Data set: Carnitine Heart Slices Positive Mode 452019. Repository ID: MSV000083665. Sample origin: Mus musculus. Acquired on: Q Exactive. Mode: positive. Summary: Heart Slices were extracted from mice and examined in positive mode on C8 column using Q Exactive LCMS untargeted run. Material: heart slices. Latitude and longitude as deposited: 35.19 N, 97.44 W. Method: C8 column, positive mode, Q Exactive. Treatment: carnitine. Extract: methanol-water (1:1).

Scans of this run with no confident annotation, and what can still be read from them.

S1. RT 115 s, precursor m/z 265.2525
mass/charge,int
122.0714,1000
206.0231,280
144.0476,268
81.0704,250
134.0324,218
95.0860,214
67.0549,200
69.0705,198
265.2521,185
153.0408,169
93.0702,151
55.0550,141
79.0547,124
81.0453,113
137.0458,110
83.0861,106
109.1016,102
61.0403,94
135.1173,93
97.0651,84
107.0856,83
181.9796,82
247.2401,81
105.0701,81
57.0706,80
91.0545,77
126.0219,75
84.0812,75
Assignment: The ion is C18H33O+.

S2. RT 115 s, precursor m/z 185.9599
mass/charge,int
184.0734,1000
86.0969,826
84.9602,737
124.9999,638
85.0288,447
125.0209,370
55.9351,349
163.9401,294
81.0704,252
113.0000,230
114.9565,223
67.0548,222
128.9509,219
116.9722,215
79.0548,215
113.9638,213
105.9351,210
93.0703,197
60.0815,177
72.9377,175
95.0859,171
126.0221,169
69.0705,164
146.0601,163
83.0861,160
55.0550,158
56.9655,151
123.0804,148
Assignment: Unassigned.

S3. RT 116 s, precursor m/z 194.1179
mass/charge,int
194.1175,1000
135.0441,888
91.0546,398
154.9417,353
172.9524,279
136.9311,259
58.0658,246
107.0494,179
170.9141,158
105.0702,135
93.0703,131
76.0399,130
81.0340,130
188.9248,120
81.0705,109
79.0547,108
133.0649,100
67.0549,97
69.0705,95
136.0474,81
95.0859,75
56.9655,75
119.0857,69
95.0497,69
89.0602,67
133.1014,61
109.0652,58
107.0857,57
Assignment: Ion C11H16NO2+, likely [M+H]+ of C11H15NO2; structure open.
Peaks: 58.0658: C3H8N+ | 67.0549: C5H7+ | 69.0705: C5H9+ | 76.0399: C2H6NO2+ | 79.0547: C6H7+ | 81.0340: C5H5O+ | 81.0705: C6H9+ | 91.0546: C7H7+ | 93.0703: C7H9+ | 95.0497: C6H7O+ (C5H9NO lost) | 95.0859: C7H11+ (C4H5NO2 lost) | 105.0702: C8H9+ (C3H7NO2 lost) | 107.0494: C7H7O+ (C4H9NO lost) | 107.0857: C8H11+ (C3H5NO2 lost) | 109.0652: C7H9O+ (C4H7NO lost) | 119.0857: C9H11+ (C2H5NO2 lost) | 133.0649: C9H9O+ (C2H7NO lost) | 133.1014: C10H13+ (CH3NO2 lost) | 135.0441: C8H7O2+ (C3H9N lost) | 194.1175: precursor

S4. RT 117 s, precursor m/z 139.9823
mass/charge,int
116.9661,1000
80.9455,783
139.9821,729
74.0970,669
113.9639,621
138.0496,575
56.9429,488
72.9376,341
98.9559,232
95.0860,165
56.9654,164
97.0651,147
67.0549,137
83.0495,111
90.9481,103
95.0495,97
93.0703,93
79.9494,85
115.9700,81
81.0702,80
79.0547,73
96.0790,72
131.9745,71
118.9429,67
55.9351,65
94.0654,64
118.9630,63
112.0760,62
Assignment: Reads as inorganic or metal-containing ion.

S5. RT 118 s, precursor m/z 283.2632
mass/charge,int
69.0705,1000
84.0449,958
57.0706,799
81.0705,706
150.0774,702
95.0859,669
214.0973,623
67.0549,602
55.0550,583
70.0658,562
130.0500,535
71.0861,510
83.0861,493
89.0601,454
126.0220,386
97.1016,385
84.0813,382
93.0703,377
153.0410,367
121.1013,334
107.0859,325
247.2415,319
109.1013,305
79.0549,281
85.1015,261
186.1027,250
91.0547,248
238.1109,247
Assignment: Small ions: 109.1013 C8H13+, 97.1016 C7H13+, 95.0859 C7H11+, 89.0601 C4H9O2+, 85.1015 C6H13+, 83.0861 C6H11+, 81.0705 C6H9+, 79.0549 C6H7+, 71.0861 C5H11+, 70.0658 C4H8N+, 69.0705 C5H9+, 67.0549 C5H7+, 57.0706 C4H9+, 55.0550 C4H7+.

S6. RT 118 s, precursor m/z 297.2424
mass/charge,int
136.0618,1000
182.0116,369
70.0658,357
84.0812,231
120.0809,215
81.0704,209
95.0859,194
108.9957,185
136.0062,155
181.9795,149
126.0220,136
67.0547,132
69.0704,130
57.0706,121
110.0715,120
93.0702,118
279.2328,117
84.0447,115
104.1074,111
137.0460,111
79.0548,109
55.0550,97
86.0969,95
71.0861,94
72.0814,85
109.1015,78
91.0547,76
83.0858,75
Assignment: Losses from the precursor: H2O to 279.2328. Small ions: 109.1015 C8H13+, 104.1074 C5H14NO+, 95.0859 C7H11+, 93.0702 C7H9+, 91.0547 C7H7+, 86.0969 C5H12N+, 84.0812 C5H10N+, 84.0447 C4H6NO+, 83.0858 C6H11+, 81.0704 C6H9+, 79.0548 C6H7+, 72.0814 C4H10N+, 71.0861 C5H11+, 70.0658 C4H8N+, 69.0704 C5H9+, 67.0547 C5H7+, 57.0706 C4H9+, 55.0550 C4H7+.

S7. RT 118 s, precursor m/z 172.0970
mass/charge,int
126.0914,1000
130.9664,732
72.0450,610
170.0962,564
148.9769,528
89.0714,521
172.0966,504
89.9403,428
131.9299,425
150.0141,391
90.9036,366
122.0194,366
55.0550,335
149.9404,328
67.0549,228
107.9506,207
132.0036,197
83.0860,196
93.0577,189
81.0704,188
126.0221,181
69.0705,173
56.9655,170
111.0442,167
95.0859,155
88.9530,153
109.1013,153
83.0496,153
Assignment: Ion formula probably C8H14NO3+. Much of the strong signal is not assigned to this ion.

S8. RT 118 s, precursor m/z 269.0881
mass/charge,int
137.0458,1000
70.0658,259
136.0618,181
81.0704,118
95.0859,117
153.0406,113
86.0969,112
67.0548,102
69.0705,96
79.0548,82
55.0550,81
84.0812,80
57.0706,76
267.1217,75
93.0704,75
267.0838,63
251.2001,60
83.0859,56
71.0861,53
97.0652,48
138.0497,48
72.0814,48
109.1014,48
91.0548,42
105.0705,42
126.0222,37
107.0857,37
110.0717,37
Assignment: Tentatively Inosine, O=c1nc[nH]c2c1ncn2C1OC(CO)C(O)C1O or a related isomer (C10H12N4O5, [M+H]+).
Peaks: 55.0550: C4H7+ | 57.0706: C4H9+ | 67.0548: C5H7+ | 69.0705: C5H9+ | 70.0658: C4H8N+ | 72.0814: C4H10N+ | 79.0548: C6H7+ | 81.0704: C6H9+ | 83.0859: C6H11+ | 84.0812: C5H10N+ | 91.0548: C7H7+ | 93.0704: C7H9+ | 95.0859: C7H11+ | 97.0652: C6H9O+ | 105.0705: C8H9+ | 109.1014: C8H13+ | 137.0458: C5H5N4O+ | 153.0406: C5H5N4O2+
Ranked candidates for C10H12N4O5 [M+H]+: Inosine, O=c1nc[nH]c2c1ncn2C1OC(CO)C(O)C1O (0.34) | Allopurinol riboside, OCC1OC(n2ncc3c(O)ncnc32)C(O)C1O (0.12) | not listed (0.54)

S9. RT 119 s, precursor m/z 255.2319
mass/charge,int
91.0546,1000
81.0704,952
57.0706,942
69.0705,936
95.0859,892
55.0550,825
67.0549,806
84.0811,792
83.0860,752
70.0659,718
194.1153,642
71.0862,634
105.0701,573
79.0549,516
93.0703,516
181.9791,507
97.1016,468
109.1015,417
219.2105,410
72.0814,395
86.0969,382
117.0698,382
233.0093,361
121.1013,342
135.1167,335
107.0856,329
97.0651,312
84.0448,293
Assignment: Small ions: 109.1015 C8H13+, 97.1016 C7H13+, 97.0651 C6H9O+, 95.0859 C7H11+, 83.0860 C6H11+, 81.0704 C6H9+, 71.0862 C5H11+, 69.0705 C5H9+, 67.0549 C5H7+, 57.0706 C4H9+, 55.0550 C4H7+.

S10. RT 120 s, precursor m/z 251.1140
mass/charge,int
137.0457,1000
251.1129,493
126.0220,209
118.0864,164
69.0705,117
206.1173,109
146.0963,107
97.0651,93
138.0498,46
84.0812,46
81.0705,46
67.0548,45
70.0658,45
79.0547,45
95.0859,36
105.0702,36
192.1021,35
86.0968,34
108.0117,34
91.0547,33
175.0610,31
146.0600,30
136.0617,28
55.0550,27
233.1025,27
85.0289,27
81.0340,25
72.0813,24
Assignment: Ranked ion formulas (unconfirmed): C11H15N4O3+ 0.82. If right, neutral C11H14N4O3, [M+H]+. If C11H15N4O3+: fragments: 146.0963 C10H12N+, 137.0457 C5H5N4O+, 118.0864 C5H12NO2+, 97.0651 C6H9O+, 84.0812 C5H10N+, 81.0705 C6H9+, 79.0547 C6H7+, 70.0658 C4H8N+, 69.0705 C5H9+, 67.0548 C5H7+.

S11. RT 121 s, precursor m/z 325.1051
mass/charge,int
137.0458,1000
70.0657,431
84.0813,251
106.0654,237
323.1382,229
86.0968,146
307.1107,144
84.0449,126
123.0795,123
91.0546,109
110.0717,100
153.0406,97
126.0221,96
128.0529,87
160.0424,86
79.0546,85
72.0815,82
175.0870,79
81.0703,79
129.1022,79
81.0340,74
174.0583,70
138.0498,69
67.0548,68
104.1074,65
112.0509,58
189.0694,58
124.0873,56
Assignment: Small ions: 106.0654 C7H8N+, 104.1074 C5H14NO+, 91.0546 C7H7+, 86.0968 C5H12N+, 84.0813 C5H10N+, 84.0449 C4H6NO+, 81.0703 C6H9+, 81.0340 C5H5O+, 79.0546 C6H7+, 72.0815 C4H10N+, 70.0657 C4H8N+, 67.0548 C5H7+.

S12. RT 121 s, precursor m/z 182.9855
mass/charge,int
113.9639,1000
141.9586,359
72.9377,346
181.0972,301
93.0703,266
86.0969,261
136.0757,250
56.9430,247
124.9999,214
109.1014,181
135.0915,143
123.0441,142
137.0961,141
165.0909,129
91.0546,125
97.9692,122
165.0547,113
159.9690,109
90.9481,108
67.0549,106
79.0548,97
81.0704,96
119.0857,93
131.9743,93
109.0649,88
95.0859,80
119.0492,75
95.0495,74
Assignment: Reads as inorganic or metal-containing ion.

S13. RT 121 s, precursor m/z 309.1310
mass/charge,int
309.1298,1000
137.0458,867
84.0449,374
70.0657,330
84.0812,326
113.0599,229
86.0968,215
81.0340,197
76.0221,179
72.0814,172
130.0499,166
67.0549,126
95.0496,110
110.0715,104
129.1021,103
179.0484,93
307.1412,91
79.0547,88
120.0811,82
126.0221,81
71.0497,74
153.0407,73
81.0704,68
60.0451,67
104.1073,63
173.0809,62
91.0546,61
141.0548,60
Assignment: Small ions: 130.0499 C5H8NO3+, 120.0811 C8H10N+, 110.0715 C5H8N3+, 104.1073 C5H14NO+, 95.0496 C6H7O+, 91.0546 C7H7+, 86.0968 C5H12N+, 84.0812 C5H10N+, 84.0449 C4H6NO+, 81.0704 C6H9+, 81.0340 C5H5O+, 79.0547 C6H7+, 72.0814 C4H10N+, 71.0497 C4H7O+, 70.0657 C4H8N+, 67.0549 C5H7+, 60.0451 C2H6NO+.

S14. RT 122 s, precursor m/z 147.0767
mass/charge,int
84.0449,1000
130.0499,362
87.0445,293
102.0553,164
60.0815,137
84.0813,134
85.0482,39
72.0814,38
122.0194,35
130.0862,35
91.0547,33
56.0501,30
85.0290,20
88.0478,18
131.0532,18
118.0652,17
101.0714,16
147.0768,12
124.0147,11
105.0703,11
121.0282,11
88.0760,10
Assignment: [M+H]+ of C5H10N2O3, probably Glutamine, NC(=O)CCC(N)C(=O)O. Likely class: Carboxylic acids and derivatives.
Peaks: 60.0815: C3H10N+ (C2HNO3 lost) | 84.0449: C4H6NO+ (CH5NO2 lost) | 87.0445: C4H7O2+ (CH4N2O lost) | 102.0553: C4H8NO2+ (CH3NO lost) | 130.0499: C5H8NO3+ (NH3 lost) | 147.0768: precursor
Ranked candidates for C5H10N2O3 [M+H]+: Glutamine, NC(=O)CCC(N)C(=O)O (0.87) | not listed (0.13)

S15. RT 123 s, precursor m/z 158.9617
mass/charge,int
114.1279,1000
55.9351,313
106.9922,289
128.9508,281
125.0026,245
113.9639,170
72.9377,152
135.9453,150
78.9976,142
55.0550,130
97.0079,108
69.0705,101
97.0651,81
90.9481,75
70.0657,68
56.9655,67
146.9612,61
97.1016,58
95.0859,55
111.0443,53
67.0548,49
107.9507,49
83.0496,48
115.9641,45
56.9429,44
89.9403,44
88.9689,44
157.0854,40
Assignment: Reads as inorganic or metal-containing ion.
